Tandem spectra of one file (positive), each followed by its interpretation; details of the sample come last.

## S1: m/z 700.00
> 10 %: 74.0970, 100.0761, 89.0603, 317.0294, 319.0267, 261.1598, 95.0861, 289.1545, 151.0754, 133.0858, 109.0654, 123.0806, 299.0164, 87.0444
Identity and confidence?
Small ions: 133.0858 C6H13O3+, 123.0806 C8H11O+, 109.0654 C7H9O+, 100.0761 C5H10NO+, 95.0861 C7H11+, 89.0603 C4H9O2+, 87.0444 C4H7O2+, 74.0970 C4H12N+. Often a marker: 133.0858 (polyethylene glycol unit), 89.0603 (polyethylene glycol unit); isomers are possible. No formula scored well. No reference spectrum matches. RT 6.8 min.

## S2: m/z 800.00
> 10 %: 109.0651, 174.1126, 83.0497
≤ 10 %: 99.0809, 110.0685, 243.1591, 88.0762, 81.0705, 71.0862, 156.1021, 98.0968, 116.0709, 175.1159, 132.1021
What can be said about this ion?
Small ions: 174.1126 C8H16NO3+, 109.0651 C7H9O+, 99.0809 C6H11O+, 88.0762 C4H10NO+, 83.0497 C5H7O+, 81.0705 C6H9+, 71.0862 C5H11+. No formula scored well. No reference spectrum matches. RT 6.8 min.

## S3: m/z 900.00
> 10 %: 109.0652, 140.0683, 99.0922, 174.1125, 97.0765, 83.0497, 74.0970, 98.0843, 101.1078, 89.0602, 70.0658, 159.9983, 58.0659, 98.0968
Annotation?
Small ions: 174.1125 C8H16NO3+, 109.0652 C7H9O+, 101.1078 C5H13N2+, 99.0922 C5H11N2+, 98.0968 C6H12N+, 97.0765 C5H9N2+, 89.0602 C4H9O2+, 83.0497 C5H7O+, 74.0970 C4H12N+, 70.0658 C4H8N+. Often a marker: 89.0602 (polyethylene glycol unit), 70.0658 (proline immonium); isomers are possible. No formula scored well. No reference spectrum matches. RT 6.8 min.

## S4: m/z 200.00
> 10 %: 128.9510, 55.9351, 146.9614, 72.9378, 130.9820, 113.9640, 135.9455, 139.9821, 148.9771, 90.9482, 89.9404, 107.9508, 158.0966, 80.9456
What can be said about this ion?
Reads as inorganic or metal-containing ion. Estimated probability 0.80. RT 6.9 min.

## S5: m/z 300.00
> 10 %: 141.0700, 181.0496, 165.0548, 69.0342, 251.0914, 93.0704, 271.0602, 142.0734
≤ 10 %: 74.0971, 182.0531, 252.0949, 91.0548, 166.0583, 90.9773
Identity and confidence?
Small ions: 93.0704 C7H9+, 74.0971 C4H12N+, 69.0342 C4H5O+. No formula scored well. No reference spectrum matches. RT 6.9 min.

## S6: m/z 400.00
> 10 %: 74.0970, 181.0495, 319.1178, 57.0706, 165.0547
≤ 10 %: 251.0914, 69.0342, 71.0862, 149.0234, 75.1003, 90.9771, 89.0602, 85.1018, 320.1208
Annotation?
Small ions: 74.0970 C4H12N+, 71.0862 C5H11+, 69.0342 C4H5O+. No formula scored well. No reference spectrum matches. RT 6.9 min.

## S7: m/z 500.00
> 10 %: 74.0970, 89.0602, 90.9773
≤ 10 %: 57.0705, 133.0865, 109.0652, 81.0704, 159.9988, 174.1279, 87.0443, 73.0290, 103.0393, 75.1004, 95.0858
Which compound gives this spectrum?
Small ions: 133.0865 C6H13O3+, 109.0652 C7H9O+, 89.0602 C4H9O2+, 81.0704 C6H9+, 74.0970 C4H12N+, 57.0705 C4H9+. Often a marker: 89.0602 (polyethylene glycol unit); isomers are possible. No formula scored well. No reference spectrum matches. RT 6.9 min.

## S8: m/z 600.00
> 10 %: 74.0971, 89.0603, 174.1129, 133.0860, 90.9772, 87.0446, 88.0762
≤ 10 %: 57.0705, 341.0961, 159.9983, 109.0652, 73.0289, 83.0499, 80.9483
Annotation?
Small ions: 174.1129 C8H16NO3+, 133.0860 C6H13O3+, 109.0652 C7H9O+, 89.0603 C4H9O2+, 88.0762 C4H10NO+, 87.0446 C4H7O2+, 74.0971 C4H12N+, 73.0289 C3H5O2+. Often a marker: 133.0860 (polyethylene glycol unit), 89.0603 (polyethylene glycol unit); isomers are possible. No formula scored well. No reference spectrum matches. RT 6.9 min.

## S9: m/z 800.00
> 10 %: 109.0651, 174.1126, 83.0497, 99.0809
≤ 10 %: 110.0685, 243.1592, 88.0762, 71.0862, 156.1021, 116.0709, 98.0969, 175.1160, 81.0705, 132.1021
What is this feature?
Small ions: 174.1126 C8H16NO3+, 109.0651 C7H9O+, 99.0809 C6H11O+, 88.0762 C4H10NO+, 83.0497 C5H7O+, 71.0862 C5H11+. No formula scored well. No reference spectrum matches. RT 6.9 min.

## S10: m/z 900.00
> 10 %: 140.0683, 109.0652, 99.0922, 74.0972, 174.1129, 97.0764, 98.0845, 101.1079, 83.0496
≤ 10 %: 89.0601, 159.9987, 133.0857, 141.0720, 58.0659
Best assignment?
Small ions: 174.1129 C8H16NO3+, 133.0857 C6H13O3+, 109.0652 C7H9O+, 101.1079 C5H13N2+, 99.0922 C5H11N2+, 97.0764 C5H9N2+, 89.0601 C4H9O2+, 83.0496 C5H7O+. No formula scored well. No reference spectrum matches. RT 6.9 min.

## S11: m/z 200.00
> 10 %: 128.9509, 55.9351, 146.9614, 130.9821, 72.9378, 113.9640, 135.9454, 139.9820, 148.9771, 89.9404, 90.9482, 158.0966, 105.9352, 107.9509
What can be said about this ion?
Reads as inorganic or metal-containing ion. Estimated probability 0.80. RT 6.9 min.

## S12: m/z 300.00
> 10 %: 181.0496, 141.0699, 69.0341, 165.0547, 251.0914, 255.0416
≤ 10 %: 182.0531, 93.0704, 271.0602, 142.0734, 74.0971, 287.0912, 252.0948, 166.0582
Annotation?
Small ions: 93.0704 C7H9+, 74.0971 C4H12N+, 69.0341 C4H5O+. No formula scored well. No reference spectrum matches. RT 6.9 min.

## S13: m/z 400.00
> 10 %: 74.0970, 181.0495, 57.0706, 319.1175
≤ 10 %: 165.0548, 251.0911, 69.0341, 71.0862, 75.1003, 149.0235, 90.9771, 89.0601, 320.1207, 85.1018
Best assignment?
Small ions: 74.0970 C4H12N+, 69.0341 C4H5O+. No formula scored well. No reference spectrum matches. RT 6.9 min.

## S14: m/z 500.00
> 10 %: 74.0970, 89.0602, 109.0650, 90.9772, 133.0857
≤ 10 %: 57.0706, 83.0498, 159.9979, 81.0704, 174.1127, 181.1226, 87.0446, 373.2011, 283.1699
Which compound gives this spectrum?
Small ions: 174.1127 C8H16NO3+, 133.0857 C6H13O3+, 109.0650 C7H9O+, 89.0602 C4H9O2+, 87.0446 C4H7O2+, 83.0498 C5H7O+, 81.0704 C6H9+, 74.0970 C4H12N+. Often a marker: 89.0602 (polyethylene glycol unit); isomers are possible. No formula scored well. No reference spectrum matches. RT 6.9 min.

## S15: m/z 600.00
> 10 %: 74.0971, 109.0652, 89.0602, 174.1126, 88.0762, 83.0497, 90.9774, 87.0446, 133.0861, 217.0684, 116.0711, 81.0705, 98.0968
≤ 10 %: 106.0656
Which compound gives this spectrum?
Small ions: 174.1126 C8H16NO3+, 133.0861 C6H13O3+, 116.0711 C5H10NO2+, 109.0652 C7H9O+, 106.0656 C7H8N+, 98.0968 C6H12N+, 89.0602 C4H9O2+, 88.0762 C4H10NO+, 87.0446 C4H7O2+, 83.0497 C5H7O+, 81.0705 C6H9+, 74.0971 C4H12N+. Often a marker: 89.0602 (polyethylene glycol unit); isomers are possible. No formula scored well. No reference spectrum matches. RT 6.9 min.

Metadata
Mass spectrometer: Q Exactive HF
Study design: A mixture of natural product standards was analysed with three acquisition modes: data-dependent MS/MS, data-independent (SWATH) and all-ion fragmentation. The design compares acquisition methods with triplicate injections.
Preparation in this study: Natural product mixture at 5 ug/mL; Q Exactive HF; acquisition modes DDA, DIA (SWATH-like) and AIF.
Run type: standard
Material: mixture of natural product standards
Dose: 5 ug/mL
Method: data-independent acquisition (DIA/SWATH), Q Exactive HF
Project: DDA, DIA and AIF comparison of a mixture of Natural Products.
